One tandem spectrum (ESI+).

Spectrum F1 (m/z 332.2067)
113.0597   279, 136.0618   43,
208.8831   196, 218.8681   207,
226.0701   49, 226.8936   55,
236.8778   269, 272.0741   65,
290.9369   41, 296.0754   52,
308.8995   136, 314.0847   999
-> Ion formula probably C16H30NO6+. This spectrum alone may not be enough to confirm it. Much of the strong signal is not assigned to this ion. Elutes at 6.4 min.

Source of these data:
Organism: Mus musculus
MS platform: Q Exactive
Preparation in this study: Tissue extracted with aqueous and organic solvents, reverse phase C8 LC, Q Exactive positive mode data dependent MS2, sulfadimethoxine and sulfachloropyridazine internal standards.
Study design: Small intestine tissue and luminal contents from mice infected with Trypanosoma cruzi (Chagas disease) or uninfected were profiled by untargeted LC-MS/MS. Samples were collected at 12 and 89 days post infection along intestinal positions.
Run details: setting: jejunum; treatment: uninfected control; material: small intestine tissue; health: healthy; time: 89 days post infection; distance from anus: 25 cm; method: C8 reverse phase, positive mode, Q Exactive ddMS2
Project: Mice GIMap Small-Intestine Positive
